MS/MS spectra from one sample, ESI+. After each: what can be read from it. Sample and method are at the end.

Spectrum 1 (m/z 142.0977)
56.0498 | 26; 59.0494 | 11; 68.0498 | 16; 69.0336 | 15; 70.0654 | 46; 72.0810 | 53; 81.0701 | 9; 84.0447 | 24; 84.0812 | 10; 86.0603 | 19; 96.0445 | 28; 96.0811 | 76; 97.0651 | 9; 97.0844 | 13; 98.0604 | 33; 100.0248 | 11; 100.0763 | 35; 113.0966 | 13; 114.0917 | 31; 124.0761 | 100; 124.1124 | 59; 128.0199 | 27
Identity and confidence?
C6H12N3O+; most likely C6H11N3O as [M+H]+. No structure assigned. Elutes at 386 s.

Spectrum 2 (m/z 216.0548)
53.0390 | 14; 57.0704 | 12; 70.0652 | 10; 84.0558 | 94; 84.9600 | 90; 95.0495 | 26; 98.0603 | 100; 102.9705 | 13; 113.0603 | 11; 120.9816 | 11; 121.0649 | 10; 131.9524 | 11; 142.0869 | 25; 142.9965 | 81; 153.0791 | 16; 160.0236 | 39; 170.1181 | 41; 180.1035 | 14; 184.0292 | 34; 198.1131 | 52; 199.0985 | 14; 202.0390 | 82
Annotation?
Losses from the precursor: CH4O to 184.0292. Small ions: 113.0603 C6H9O2+, 98.0603 C5H8NO+, 95.0495 C6H7O+, 84.0558 C3H6N3+, 70.0652 C4H8N+, 57.0704 C4H9+, 53.0390 C4H5+. Elutes at 368 s.

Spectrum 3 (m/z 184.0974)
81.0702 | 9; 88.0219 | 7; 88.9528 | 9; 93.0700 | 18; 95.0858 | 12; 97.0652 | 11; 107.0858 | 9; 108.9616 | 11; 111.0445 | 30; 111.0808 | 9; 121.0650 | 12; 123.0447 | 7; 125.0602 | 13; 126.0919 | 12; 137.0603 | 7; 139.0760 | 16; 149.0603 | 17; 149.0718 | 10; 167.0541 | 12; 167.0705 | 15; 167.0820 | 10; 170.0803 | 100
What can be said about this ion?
C9H14NO3+; most likely C9H10O3 as [M+NH4]+. No structure assigned. Estimated probability 0.87. Elutes at 398 s.
Fragment ions: 167.0705 C9H11O3+ (NH3 lost); 149.0603 C9H9O2+ (H2O + NH3 lost); 139.0760 C8H11O2+ (CH3NO lost); 137.0603 C8H9O2+ (CH5NO lost); 125.0602 C7H9O2+ (C2H5NO lost); 123.0447 C7H7O2+ (C2H7NO lost); 121.0650 C8H9O+ (CH5NO2 lost); 111.0808 C7H11O+ (C2H3NO2 lost); 111.0445 C6H7O2+ (C3H7NO lost); 107.0858 C8H11+ (CH3NO3 lost); 97.0652 C6H9O+ (C3H5NO2 lost); 95.0858 C7H11+ (C2H3NO3 lost); 93.0700 C7H9+ (C2H5NO3 lost); 81.0702 C6H9+

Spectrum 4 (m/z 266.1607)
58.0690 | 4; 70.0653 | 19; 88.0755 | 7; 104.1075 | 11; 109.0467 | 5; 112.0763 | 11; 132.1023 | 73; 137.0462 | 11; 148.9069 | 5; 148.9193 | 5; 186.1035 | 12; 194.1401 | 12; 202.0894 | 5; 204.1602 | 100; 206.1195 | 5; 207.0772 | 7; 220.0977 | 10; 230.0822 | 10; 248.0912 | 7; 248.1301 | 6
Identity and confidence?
Best ion formula, uncertain: C11H24NO6+. Estimated probability 0.80. Elutes at 378 s.
Chance of each structure for C11H23NO6 [M+H]+: NCCOCCOCCOCCOCCC(=O)O (0.10); other (0.90)
Fragment ions: 204.1602 C10H22NO3+ (CH2O3 lost); 194.1401 C8H20NO4+ (C3H4O2 lost); 132.1023 C6H14NO2+; 112.0763 C6H10NO+; 104.1075 C5H14NO+; 88.0755 C4H10NO+; 70.0653 C4H8N+

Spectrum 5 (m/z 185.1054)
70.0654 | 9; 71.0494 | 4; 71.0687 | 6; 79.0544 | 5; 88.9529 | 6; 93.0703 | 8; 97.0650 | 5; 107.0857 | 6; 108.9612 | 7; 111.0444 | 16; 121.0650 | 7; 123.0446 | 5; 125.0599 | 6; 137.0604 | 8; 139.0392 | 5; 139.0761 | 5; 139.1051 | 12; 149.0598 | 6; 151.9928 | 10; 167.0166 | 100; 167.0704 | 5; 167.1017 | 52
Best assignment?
Small ions: 125.0599 C7H9O2+, 111.0444 C6H7O2+, 107.0857 C8H11+, 93.0703 C7H9+, 70.0654 C4H8N+. Elutes at 381 s.

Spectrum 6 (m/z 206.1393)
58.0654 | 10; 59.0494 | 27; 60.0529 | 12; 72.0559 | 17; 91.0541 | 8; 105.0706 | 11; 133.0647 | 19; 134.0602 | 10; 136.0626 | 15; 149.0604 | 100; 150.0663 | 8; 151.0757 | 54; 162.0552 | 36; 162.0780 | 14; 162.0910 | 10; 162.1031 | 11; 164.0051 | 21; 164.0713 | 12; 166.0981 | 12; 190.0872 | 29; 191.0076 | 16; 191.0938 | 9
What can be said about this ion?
Best ion formula, uncertain: C9H20NO4+. This spectrum alone may not be enough to confirm it. Much of the strong signal is not assigned to this ion. Elutes at 372 s.

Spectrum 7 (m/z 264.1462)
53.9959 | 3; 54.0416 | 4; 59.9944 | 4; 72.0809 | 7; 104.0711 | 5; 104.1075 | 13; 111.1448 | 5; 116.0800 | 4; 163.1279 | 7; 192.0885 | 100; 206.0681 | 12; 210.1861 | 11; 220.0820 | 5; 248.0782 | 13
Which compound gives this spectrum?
Small ions: 104.1075 C5H14NO+, 72.0809 C4H10N+. Elutes at 408 s.

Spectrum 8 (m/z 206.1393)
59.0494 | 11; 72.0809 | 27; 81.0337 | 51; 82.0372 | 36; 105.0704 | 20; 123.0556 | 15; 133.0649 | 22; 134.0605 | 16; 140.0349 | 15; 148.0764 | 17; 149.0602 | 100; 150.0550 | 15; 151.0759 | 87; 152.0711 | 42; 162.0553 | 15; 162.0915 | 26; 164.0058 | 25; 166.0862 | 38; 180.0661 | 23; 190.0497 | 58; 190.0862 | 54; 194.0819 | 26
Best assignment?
Best ion formula, uncertain: C9H20NO4+. Much of the strong signal is not assigned to this ion. Elutes at 417 s.

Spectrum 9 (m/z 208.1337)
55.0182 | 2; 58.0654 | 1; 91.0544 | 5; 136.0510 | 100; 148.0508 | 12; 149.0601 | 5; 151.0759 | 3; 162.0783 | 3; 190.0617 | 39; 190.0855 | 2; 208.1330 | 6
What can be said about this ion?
The ion is C12H18NO2+. This scan alone may not settle the call. Elutes at 384 s.

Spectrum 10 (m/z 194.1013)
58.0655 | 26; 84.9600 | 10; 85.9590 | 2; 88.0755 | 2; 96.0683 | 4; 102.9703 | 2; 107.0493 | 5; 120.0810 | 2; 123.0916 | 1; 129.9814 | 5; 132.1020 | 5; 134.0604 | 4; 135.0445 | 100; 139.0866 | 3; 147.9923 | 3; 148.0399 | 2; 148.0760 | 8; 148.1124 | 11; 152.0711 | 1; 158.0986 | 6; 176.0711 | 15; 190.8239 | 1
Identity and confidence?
Small ions: 148.1124 C10H14N+, 132.1020 C6H14NO2+, 58.0655 C3H8N+. Elutes at 408 s.

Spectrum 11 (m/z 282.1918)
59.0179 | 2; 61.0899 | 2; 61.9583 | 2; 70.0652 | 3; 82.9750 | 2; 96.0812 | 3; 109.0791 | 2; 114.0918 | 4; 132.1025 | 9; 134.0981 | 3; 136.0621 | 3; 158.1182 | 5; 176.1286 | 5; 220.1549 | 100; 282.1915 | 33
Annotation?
Tentatively 2-[2-[bis[2-(2-hydroxyethoxy)ethyl]amino]ethoxy]ethanol, OCCOCCN(CCOCCO)CCOCCO (C12H27NO6, [M+H]+). Estimated probability 0.60. Elutes at 418 s.
Chance of each structure for C12H27NO6 [M+H]+: 2-[2-[bis[2-(2-hydroxyethoxy)ethyl]amino]ethoxy]ethanol, OCCOCCN(CCOCCO)CCOCCO (0.60); 1-[1-[bis[1-(1-hydroxyethoxy)ethyl]amino]ethoxy]ethanol, CC(O)OC(C)N(C(C)OC(C)O)C(C)OC(C)O (0.06); other (0.34)
Fragment ions: 282.1915 C12H28NO6+ (precursor); 220.1549 C10H22NO4+ (C2H6O2 lost); 176.1286 C8H18NO3+; 132.1025 C6H14NO2+; 114.0918 C6H12NO+

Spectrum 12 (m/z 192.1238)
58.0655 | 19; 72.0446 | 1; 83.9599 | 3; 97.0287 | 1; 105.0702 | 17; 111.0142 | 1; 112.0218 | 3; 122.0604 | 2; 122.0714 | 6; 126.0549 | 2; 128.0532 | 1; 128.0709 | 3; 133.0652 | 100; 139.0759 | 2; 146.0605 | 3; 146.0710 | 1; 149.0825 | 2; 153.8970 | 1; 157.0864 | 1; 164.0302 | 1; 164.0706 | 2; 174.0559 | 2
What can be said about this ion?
Best ion formula, uncertain: C8H18NO4+. This spectrum alone may not be enough to confirm it. Elutes at 397 s.

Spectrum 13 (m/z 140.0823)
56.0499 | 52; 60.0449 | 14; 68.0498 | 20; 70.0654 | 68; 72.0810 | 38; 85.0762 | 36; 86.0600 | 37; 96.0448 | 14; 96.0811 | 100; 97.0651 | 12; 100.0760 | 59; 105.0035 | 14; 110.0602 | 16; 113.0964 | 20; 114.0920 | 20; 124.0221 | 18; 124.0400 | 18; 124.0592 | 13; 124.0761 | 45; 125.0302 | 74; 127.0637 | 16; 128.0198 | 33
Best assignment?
The ion is C6H10N3O+. Elutes at 407 s.

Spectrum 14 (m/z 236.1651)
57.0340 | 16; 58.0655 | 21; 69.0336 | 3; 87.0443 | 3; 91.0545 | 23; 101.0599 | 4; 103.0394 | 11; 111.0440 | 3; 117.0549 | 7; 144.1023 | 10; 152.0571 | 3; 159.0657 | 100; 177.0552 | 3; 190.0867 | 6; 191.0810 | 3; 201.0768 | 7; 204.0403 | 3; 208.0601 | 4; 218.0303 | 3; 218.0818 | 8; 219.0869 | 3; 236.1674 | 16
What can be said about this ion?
Best ion formula, uncertain: C14H22NO2+. Much of the strong signal is not assigned to this ion. Elutes at 413 s.

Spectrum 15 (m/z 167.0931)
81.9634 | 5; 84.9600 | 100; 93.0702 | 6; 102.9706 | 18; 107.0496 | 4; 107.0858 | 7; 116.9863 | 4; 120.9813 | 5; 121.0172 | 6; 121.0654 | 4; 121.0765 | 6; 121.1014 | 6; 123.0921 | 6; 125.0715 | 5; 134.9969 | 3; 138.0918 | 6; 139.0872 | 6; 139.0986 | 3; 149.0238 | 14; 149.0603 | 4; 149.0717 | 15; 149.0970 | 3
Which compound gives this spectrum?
The ion is C7H11N4O+. This scan alone may not settle the call. Much of the strong signal is not assigned to this ion. Elutes at 418 s.

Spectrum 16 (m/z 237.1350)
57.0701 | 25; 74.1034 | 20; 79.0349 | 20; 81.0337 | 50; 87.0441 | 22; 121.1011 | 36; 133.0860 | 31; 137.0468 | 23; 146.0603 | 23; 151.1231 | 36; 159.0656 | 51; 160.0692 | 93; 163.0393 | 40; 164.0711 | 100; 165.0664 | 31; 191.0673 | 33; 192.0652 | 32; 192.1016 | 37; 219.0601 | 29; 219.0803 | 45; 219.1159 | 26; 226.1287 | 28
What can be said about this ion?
Losses from the precursor: C6H12O6 to 57.0701. Small ions: 151.1231 C9H15N2+, 133.0860 C6H13O3+, 121.1011 C9H13+, 87.0441 C4H7O2+, 57.0701 C4H9+. Often a marker: 133.0860 (polyethylene glycol unit); isomers are possible. Elutes at 385 s.

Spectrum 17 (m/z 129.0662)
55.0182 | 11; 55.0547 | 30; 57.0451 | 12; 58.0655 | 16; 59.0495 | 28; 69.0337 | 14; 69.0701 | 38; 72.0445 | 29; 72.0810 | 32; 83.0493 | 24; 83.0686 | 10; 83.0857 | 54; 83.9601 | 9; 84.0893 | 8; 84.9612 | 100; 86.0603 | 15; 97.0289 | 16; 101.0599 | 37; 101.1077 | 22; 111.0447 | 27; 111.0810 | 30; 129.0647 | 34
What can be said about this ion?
The ion is C5H9N2O2+. Elutes at 371 s.

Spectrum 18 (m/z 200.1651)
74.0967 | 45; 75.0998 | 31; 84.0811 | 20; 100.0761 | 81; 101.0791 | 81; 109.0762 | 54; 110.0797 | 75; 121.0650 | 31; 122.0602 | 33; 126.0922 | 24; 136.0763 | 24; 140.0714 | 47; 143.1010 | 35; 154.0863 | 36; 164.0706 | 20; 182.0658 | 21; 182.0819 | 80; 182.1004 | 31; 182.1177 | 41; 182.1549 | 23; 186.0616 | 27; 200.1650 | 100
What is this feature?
C11H22NO2+; most likely C11H21NO2 as [M+H]+. No structure assigned. Elutes at 418 s.

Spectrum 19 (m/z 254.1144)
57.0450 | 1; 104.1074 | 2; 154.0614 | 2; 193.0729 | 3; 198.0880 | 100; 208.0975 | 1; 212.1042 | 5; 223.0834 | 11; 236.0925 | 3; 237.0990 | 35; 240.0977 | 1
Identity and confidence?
The ion is C11H16N3O4+. This scan alone may not settle the call. Estimated probability 0.92. Elutes at 382 s.
Fragment ions: 212.1042 C9H14N3O3+ (C2H2O lost); 198.0880 C8H12N3O3+ (C3H4O lost)

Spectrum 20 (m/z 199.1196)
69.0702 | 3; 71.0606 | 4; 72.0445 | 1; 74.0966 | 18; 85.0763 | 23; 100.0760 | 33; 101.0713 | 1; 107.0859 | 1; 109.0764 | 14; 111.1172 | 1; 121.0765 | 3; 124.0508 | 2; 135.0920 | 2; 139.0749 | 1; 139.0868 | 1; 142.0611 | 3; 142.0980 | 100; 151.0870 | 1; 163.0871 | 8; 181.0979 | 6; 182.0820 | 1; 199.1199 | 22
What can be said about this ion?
Tentatively Mebicar, CN1C(=O)N(C)C2C1N(C)C(=O)N2C (C8H14N4O2, [M+H]+). Class: Azolidines. Estimated probability 0.57. Elutes at 410 s.
Chance of each structure for C8H14N4O2 [M+H]+: Mebicar, CN1C(=O)N(C)C2C1N(C)C(=O)N2C (0.57); other (0.43)
Fragment ions: 199.1199 C8H15N4O2+ (precursor); 142.0980 C6H12N3O+ (C2H3NO lost); 109.0764 C6H9N2+ (C2H6N2O2 lost); 100.0760 C5H10NO+ (C3H5N3O lost); 85.0763 C4H9N2+; 74.0966 C4H12N+; 71.0606 C3H7N2+

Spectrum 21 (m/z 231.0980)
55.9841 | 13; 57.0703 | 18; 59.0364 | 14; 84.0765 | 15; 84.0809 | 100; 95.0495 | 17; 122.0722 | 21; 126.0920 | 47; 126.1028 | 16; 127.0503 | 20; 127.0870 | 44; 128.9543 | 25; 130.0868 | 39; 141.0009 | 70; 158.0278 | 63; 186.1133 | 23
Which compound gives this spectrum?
The ion is C9H15N2O5+. This scan alone may not settle the call. Estimated probability 0.95. Elutes at 386 s.
Fragment ions: 130.0868 C6H12NO2+; 127.0870 C6H11N2O+; 127.0503 C5H7N2O2+; 126.0920 C7H12NO+; 122.0722 C8H10O+•; 95.0495 C6H7O+; 84.0809 C5H10N+; 57.0703 C4H9+

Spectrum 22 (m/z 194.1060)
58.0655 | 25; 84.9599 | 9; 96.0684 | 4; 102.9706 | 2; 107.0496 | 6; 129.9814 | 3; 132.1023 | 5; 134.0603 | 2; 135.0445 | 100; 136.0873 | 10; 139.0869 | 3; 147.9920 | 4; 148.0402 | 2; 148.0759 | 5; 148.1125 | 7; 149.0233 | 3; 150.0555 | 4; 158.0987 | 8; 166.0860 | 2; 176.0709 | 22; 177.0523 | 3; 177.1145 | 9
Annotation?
Small ions: 148.1125 C10H14N+, 148.0759 C9H10NO+, 136.0873 C7H10N3+, 58.0655 C3H8N+. Elutes at 403 s.

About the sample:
MS platform: Q Exactive
Preparation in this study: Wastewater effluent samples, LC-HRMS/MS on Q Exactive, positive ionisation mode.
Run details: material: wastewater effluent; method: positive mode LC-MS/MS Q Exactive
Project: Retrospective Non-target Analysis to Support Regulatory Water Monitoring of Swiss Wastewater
Tags: wastewater, wastewater effluent
MassIVE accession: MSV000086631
